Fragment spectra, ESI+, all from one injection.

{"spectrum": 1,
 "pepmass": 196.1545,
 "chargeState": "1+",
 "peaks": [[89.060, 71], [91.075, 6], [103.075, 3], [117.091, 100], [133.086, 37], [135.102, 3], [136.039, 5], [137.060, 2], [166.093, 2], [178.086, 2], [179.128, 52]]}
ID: Likely 2-[2-(2-Ethoxyethoxy)ethoxy]ethanol, CCOCCOCCOCCO (C8H18O4, [M+NH4]+). Class: Organooxygen compounds. (p = 0.74). Elutes at 176 s.
Peak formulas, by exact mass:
89.060 = C4H9O2+
91.075 = C4H11O2+
117.091 = C6H13O2+ (*CCOCCOCC)
179.128 = C8H19O4+ (NH3 lost)
Chance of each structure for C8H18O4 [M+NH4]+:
2-[2-(2-Ethoxyethoxy)ethoxy]ethanol, CCOCCOCCOCCO (74%)
not listed (26%)

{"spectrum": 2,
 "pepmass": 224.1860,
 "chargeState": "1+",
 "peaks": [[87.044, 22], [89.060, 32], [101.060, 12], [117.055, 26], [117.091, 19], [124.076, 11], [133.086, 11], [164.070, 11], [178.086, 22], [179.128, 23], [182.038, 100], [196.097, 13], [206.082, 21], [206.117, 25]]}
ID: Ion formula C10H26NO4+; adduct and structure open. This scan alone may not settle the call. Elutes at 177 s.

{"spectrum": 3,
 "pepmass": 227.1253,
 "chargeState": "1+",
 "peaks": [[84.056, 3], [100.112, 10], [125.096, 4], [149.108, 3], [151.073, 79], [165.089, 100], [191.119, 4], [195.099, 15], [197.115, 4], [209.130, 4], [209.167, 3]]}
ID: Neutral losses: CH4O to 195.099. Elutes at 177 s.

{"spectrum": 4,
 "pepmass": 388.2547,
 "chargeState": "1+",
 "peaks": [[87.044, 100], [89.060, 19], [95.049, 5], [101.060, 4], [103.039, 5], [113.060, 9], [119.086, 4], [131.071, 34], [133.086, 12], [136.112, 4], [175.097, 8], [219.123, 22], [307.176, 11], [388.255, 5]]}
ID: [M+NH4]+ of C16H34O9; best candidate, uncertain: Octaethylene glycol, OCCOCCOCCOCCOCCOCCOCCOCCO. Class: Organooxygen compounds. (p = 0.64). Elutes at 179 s.
Peak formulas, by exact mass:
87.044 = C4H7O2+
89.060 = C4H9O2+
95.049 = C6H7O+
101.060 = C5H9O2+
103.039 = C4H7O3+
113.060 = C6H9O2+
131.071 = C6H11O3+
175.097 = C8H15O4+
307.176 = C14H27O7+ (C2H11NO2 lost)
388.255 = C16H38NO9+ precursor
Chance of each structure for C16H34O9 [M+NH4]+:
Octaethylene glycol, OCCOCCOCCOCCOCCOCCOCCOCCO (64%)
not listed (36%)

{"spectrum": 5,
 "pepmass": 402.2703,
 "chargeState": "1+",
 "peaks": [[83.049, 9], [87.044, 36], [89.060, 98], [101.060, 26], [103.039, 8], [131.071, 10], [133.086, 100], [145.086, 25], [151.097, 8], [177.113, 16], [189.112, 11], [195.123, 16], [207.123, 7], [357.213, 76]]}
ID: Likely formula C17H36O9 ([M+NH4]+, ion C17H40NO9+). (p = 0.88). Elutes at 183 s.
Peak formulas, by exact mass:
83.049 = C5H7O+
87.044 = C4H7O2+
89.060 = C4H9O2+
101.060 = C5H9O2+
103.039 = C4H7O3+
131.071 = C6H11O3+
145.086 = C7H13O3+
151.097 = C6H15O4+
177.113 = C8H17O4+
189.112 = C9H17O4+
195.123 = C8H19O5+
207.123 = C9H19O5+
357.213 = C15H33O9+ (C2H7N lost)

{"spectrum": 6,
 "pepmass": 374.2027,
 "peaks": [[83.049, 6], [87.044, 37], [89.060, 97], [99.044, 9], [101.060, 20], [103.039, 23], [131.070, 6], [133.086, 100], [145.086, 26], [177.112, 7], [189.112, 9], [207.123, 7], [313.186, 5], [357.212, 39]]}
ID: Best ion formula, uncertain: C14H32NO10+. (p = 0.61). Elutes at 185 s.
Peak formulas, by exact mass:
83.049 = C5H7O+
87.044 = C4H7O2+
89.060 = C4H9O2+
99.044 = C5H7O2+
101.060 = C5H9O2+
103.039 = C4H7O3+
131.070 = C6H11O3+
145.086 = C7H13O3+
177.112 = C8H17O4+
189.112 = C9H17O4+
207.123 = C9H19O5+
313.186 = C13H29O8+ (CH3NO2 lost)

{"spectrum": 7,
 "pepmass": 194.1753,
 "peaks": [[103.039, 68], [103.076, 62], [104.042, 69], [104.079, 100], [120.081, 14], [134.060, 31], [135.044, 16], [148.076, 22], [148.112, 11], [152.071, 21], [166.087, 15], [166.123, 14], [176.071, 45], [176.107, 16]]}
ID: Not annotated. Elutes at 185 s.

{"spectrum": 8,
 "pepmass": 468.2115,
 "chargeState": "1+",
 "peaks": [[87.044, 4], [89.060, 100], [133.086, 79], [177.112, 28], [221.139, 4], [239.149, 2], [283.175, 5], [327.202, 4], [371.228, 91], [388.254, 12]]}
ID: [M+NH4]+ of C16H34O12S; best candidate, uncertain: O=S(=O)(O)OCCOCCOCCOCCOCCOCCOCCOCCO. Class: Organic sulfuric acids and derivatives. (p = 0.66). Elutes at 186 s.
Peak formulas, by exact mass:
89.060 = C4H9O2+
177.112 = C8H17O4+
221.139 = C10H21O5+
283.175 = C12H27O7+
327.202 = C14H31O8+
371.228 = C16H35O9+ (H3NO3S lost)
Chance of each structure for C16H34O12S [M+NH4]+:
O=S(=O)(O)OCCOCCOCCOCCOCCOCCOCCOCCO (66%)
not listed (34%)

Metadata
Source given for the study: environmental samples
Mass spectrometer: Q Exactive
Material: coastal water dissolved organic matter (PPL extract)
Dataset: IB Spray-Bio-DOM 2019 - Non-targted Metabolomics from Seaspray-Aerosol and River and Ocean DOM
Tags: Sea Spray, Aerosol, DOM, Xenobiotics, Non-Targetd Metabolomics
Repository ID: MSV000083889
